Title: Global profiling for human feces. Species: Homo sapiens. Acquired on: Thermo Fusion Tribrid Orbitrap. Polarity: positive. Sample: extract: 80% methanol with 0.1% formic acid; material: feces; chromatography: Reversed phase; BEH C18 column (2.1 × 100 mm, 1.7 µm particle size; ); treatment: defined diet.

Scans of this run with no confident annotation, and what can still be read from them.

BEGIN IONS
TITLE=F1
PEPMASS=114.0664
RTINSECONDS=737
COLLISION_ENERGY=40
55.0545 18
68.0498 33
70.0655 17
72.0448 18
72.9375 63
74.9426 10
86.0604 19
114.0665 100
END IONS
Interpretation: C4H8N3O+; most likely C4H7N3O as [M+H]+. No structure assigned. The spectrum may be mixed.

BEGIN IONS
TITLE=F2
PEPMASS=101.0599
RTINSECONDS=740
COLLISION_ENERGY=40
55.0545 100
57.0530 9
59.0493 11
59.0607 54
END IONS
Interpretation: C5H9O2+; most likely C5H8O2 as [M+H]+. No structure assigned.
Ranked candidates for C5H8O2 [M+H]+: 5-valerolactone, O=C1CCCCO1 0.16; 3,3-Dimethylacrylic acid, CC(C)=CC(=O)O 0.06; 4-pentenoic acid, C=CCCC(=O)O 0.05; Tiglic acid, CC=C(C)C(=O)O 0.05; Gamma-Valerolactone, CC1CCC(=O)O1 0.03; something else 0.65
Fragment ions: 55.0545 C4H7+ (loss of CH2O2); 59.0493 C3H7O+ (loss of C2H2O)

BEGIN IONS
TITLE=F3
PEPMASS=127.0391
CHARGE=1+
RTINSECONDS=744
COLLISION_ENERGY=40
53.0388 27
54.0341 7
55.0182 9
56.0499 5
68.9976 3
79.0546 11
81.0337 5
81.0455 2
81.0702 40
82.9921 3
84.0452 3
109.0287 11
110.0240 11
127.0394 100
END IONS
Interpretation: Composition C6H7O3+; not identified further.

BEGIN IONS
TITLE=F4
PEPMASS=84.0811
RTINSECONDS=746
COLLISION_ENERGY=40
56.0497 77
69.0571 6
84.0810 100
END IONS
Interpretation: C5H10N+; most likely C5H9N as [M+H]+. No structure assigned.
Fragment ions: 56.0497 C3H6N+ (loss of C2H4); 84.0810 precursor

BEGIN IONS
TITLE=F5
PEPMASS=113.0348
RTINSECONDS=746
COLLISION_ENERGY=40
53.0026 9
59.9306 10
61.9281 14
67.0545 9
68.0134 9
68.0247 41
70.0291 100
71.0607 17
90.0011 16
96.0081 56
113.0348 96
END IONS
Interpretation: Tentatively Uracil, O=c1cc[nH]c(=O)[nH]1 (C4H4N2O2, [M+H]+).
Ranked candidates for C4H4N2O2 [M+H]+: Uracil, O=c1cc[nH]c(=O)[nH]1 0.52; 4-iminooxazin-3-one, N=c1cco[nH]c1=O 0.06; something else 0.42
Fragment ions: 53.0026 C3HO+ (loss of CH4N2O); 68.0134 C3H2NO+ (loss of CH3NO); 70.0291 C3H4NO+ (loss of HNCO); 96.0081 C4H2NO2+ (loss of NH3); 113.0348 precursor

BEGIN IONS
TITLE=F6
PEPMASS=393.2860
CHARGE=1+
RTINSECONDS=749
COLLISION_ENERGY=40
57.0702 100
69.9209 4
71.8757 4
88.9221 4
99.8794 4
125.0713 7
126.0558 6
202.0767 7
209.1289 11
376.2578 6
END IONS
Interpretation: Tentatively CC(C)(C)C(=O)Nc1cc(NC(=O)C(C)(C)C)cc(NC(=O)C(C)(C)C)c1 (C21H33N3O3, [M+NH4]+). A better scan would help confirm this.
Ranked candidates for C21H33N3O3 [M+NH4]+: CC(C)(C)C(=O)Nc1cc(NC(=O)C(C)(C)C)cc(NC(=O)C(C)(C)C)c1 0.66; CC(C)(C)C(=O)Nc1cccc(NC(=O)C(C)(C)C)c1NC(=O)C(C)(C)C 0.03; something else 0.31
Fragment ions: 57.0702 C4H9+; 125.0713 C6H9N2O+; 126.0558 C6H8NO2+; 209.1289 C11H17N2O2+

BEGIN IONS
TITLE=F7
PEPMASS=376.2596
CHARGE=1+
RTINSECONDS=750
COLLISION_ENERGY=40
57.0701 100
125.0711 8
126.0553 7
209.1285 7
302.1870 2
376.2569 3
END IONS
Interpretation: Tentatively CC(C)(C)C(=O)Nc1cc(NC(=O)C(C)(C)C)cc(NC(=O)C(C)(C)C)c1 (C21H33N3O3, [M+H]+).
Ranked candidates for C21H33N3O3 [M+H]+: CC(C)(C)C(=O)Nc1cc(NC(=O)C(C)(C)C)cc(NC(=O)C(C)(C)C)c1 0.66; CC(C)CC(=O)Nc1cc(NC(=O)C(C)(C)C)cc(NC(=O)C(C)(C)C)c1 0.07; CC(C)(C)C(=O)Nc1cccc(NC(=O)C(C)(C)C)c1NC(=O)C(C)(C)C 0.03; CC(C)(C)C(=O)Nc1ccc(NC(=O)C(C)(C)C)c(NC(=O)C(C)(C)C)c1 0.03; something else 0.21
Fragment ions: 57.0701 C4H9+; 125.0711 C6H9N2O+; 126.0553 C6H8NO2+; 209.1285 C11H17N2O2+; 376.2569 precursor

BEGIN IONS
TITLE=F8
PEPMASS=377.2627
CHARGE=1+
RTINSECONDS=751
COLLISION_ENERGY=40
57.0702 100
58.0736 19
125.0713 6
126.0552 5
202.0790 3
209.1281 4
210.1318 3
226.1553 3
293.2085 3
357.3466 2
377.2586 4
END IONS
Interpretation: Tentatively CC(C)(C)C(=O)Nc1cc(NC(=O)C(C)(C)C)cc(NC(=O)C(C)(C)C)c1 (C21H33N3O3, [M+H]+). What was isolated is the M+1 isotope of that ion.

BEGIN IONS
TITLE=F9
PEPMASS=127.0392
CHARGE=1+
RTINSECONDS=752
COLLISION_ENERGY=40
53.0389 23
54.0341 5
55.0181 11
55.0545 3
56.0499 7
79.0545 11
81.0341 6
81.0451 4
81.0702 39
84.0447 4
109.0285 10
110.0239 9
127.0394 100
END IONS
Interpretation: Composition C6H7O3+; not identified further.

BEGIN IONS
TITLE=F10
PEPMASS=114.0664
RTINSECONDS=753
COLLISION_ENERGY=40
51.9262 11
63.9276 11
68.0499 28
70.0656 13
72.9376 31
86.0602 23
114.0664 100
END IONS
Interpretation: C4H8N3O+; most likely C4H7N3O as [M+H]+. No structure assigned. The spectrum may be mixed.

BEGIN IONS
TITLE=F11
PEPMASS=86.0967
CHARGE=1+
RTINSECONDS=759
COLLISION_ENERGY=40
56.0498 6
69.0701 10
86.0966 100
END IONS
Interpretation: C5H12N+; most likely C5H11N as [M+H]+. No structure assigned.
Ranked candidates for C5H11N [M+H]+: Piperidine, C1CCNCC1 0.16; Cyclopentylamine, NC1CCCC1 0.05; something else 0.79
Fragment ions: 56.0498 C3H6N+ (loss of C2H6); 69.0701 C5H9+ (loss of NH3); 86.0966 precursor

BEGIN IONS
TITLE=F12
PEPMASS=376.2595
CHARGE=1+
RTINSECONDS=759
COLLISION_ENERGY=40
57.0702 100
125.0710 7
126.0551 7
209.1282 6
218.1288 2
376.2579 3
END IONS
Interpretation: Tentatively CC(C)(C)C(=O)Nc1cc(NC(=O)C(C)(C)C)cc(NC(=O)C(C)(C)C)c1 (C21H33N3O3, [M+H]+).
Ranked candidates for C21H33N3O3 [M+H]+: CC(C)(C)C(=O)Nc1cc(NC(=O)C(C)(C)C)cc(NC(=O)C(C)(C)C)c1 0.66; CC(C)CC(=O)Nc1cc(NC(=O)C(C)(C)C)cc(NC(=O)C(C)(C)C)c1 0.07; CC(C)(C)C(=O)Nc1cccc(NC(=O)C(C)(C)C)c1NC(=O)C(C)(C)C 0.03; CC(C)(C)C(=O)Nc1ccc(NC(=O)C(C)(C)C)c(NC(=O)C(C)(C)C)c1 0.03; something else 0.21
Fragment ions: 57.0702 C4H9+; 125.0710 C6H9N2O+; 126.0551 C6H8NO2+; 209.1282 C11H17N2O2+; 376.2579 precursor

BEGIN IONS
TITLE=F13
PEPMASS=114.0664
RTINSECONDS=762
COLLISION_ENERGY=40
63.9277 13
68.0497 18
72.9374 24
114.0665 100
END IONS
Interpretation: C4H8N3O+; most likely C4H7N3O as [M+H]+. No structure assigned. The spectrum may be mixed.

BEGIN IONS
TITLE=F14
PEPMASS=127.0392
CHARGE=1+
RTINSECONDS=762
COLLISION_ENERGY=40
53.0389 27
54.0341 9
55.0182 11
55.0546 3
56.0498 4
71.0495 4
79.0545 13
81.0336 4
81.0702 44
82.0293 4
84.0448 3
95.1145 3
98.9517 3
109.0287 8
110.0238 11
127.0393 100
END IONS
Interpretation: Composition C6H7O3+; not identified further.

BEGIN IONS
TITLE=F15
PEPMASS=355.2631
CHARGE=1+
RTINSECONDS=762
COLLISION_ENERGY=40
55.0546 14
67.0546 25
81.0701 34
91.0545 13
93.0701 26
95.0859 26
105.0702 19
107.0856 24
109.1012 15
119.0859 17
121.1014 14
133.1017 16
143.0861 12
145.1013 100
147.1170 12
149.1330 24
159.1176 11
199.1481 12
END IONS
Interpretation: Tentatively 12-Ketolithocholic acid, CC(CCC(=O)O)C1CCC2C3CCC4CC(O)CCC4(C)C3CC(=O)C12C (C24H38O4, [M+H-2H2O]+).
Ranked candidates for C24H38O4 [M+H-2H2O]+: 12-Ketolithocholic acid, CC(CCC(=O)O)C1CCC2C3CCC4CC(O)CCC4(C)C3CC(=O)C12C 0.64; something else 0.36
Fragment ions: 55.0546 C4H7+; 67.0546 C5H7+; 81.0701 C6H9+; 91.0545 C7H7+; 93.0701 C7H9+; 95.0859 C7H11+; 105.0702 C8H9+; 107.0856 C8H11+; 109.1012 C8H13+; 119.0859 C9H11+; 121.1014 C9H13+; 133.1017 C10H13+; 143.0861 C11H11+; 145.1013 C11H13+; 147.1170 C11H15+; 149.1330 C11H17+; 159.1176 C12H15+; 199.1481 C15H19+

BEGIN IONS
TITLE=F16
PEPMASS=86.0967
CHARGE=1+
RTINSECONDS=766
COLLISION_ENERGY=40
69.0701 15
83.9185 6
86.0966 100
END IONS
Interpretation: Composition C5H12N+; not identified further. A better scan would help confirm this.
Fragment ions: 69.0701 C5H9+ (loss of NH3); 86.0966 precursor

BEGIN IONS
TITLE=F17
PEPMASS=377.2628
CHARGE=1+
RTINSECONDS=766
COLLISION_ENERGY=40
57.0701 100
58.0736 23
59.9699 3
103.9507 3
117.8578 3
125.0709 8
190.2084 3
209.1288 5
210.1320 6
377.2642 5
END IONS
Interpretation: Tentatively CC(C)(C)C(=O)Nc1cc(NC(=O)C(C)(C)C)cc(NC(=O)C(C)(C)C)c1 (C21H33N3O3, [M+H]+). What was isolated is the M+1 isotope of that ion.

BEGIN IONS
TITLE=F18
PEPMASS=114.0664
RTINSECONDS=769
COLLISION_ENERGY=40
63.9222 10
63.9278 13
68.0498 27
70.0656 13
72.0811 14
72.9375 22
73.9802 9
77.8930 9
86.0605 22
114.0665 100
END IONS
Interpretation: Composition C4H8N3O+; not identified further. A better scan would help confirm this.

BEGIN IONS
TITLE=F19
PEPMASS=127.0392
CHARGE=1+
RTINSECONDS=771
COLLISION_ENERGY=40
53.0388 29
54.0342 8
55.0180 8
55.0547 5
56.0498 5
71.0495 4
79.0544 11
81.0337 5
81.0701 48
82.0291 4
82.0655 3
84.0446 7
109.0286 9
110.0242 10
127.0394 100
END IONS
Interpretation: Composition C6H7O3+; not identified further.

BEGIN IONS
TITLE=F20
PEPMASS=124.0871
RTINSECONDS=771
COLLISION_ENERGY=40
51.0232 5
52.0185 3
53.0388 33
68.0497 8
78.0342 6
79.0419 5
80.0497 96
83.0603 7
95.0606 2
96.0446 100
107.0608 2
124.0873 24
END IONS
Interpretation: C6H10N3+; most likely C6H9N3 as [M+H]+. No structure assigned. The spectrum may be mixed.
Ranked candidates for C6H9N3 [M+H]+: benzene-1,3,5-triamine, Nc1cc(N)cc(N)c1 0.12; 2,5-dimethylpyrimidin-4-amine, Cc1ncc(C)c(N)n1 0.05; 2-amino-4,6-dimethylpyrimidine, Cc1cc(C)nc(N)n1 0.04; something else 0.79
Fragment ions: 51.0232 C4H3+ (loss of C2H7N3); 53.0388 C4H5+ (loss of C2H5N3); 68.0497 C4H6N+ (loss of C2H4N2); 78.0342 C5H4N+ (loss of CH6N2); 80.0497 C5H6N+ (loss of CH4N2); 83.0603 C4H7N2+ (loss of C2H3N); 124.0873 precursor

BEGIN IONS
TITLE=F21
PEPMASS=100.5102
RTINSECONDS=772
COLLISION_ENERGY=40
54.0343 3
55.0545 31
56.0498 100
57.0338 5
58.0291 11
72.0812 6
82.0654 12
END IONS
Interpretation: Not annotated. The spectrum may be mixed.

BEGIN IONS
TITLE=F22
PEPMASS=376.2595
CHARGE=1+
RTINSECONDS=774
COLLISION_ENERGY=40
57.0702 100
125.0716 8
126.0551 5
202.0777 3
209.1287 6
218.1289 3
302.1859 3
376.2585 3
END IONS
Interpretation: Tentatively CC(C)(C)C(=O)Nc1cc(NC(=O)C(C)(C)C)cc(NC(=O)C(C)(C)C)c1 (C21H33N3O3, [M+H]+).
Ranked candidates for C21H33N3O3 [M+H]+: CC(C)(C)C(=O)Nc1cc(NC(=O)C(C)(C)C)cc(NC(=O)C(C)(C)C)c1 0.66; CC(C)CC(=O)Nc1cc(NC(=O)C(C)(C)C)cc(NC(=O)C(C)(C)C)c1 0.07; CC(C)(C)C(=O)Nc1cccc(NC(=O)C(C)(C)C)c1NC(=O)C(C)(C)C 0.03; CC(C)(C)C(=O)Nc1ccc(NC(=O)C(C)(C)C)c(NC(=O)C(C)(C)C)c1 0.03; something else 0.21
Fragment ions: 57.0702 C4H9+; 125.0716 C6H9N2O+; 126.0551 C6H8NO2+; 209.1287 C11H17N2O2+; 376.2585 precursor

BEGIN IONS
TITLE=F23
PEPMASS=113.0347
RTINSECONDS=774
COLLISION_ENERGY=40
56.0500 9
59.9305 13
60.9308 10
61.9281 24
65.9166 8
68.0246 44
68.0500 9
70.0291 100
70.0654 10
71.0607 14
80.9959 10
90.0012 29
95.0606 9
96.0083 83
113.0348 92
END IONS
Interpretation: Tentatively Uracil, O=c1cc[nH]c(=O)[nH]1 (C4H4N2O2, [M+H]+).
Ranked candidates for C4H4N2O2 [M+H]+: Uracil, O=c1cc[nH]c(=O)[nH]1 0.51; 4-iminooxazin-3-one, N=c1cco[nH]c1=O 0.06; something else 0.43
Fragment ions: 70.0291 C3H4NO+ (loss of HNCO); 96.0083 C4H2NO2+ (loss of NH3); 113.0348 precursor

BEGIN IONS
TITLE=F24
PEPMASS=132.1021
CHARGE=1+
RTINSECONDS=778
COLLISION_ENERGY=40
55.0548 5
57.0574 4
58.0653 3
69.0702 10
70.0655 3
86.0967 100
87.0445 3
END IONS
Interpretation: [M+H]+ of C6H13NO2; a weak lead is Isoleucine, CCC(C)C(N)C(=O)O or something close to it.
Ranked candidates for C6H13NO2 [M+H]+: Isoleucine, CCC(C)C(N)C(=O)O 0.26; Leucine, CC(C)CC(N)C(=O)O 0.09; Norleucine, CCCCC(N)C(=O)O 0.03; something else 0.62
Fragment ions: 55.0548 C4H7+ (loss of C2H7NO2); 69.0702 C5H9+ (loss of CH5NO2); 86.0967 C5H12N+ (loss of CH2O2)

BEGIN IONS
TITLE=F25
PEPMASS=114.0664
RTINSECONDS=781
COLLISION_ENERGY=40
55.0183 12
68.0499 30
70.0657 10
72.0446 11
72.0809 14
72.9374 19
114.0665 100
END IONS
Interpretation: C4H8N3O+; most likely C4H7N3O as [M+H]+. No structure assigned.
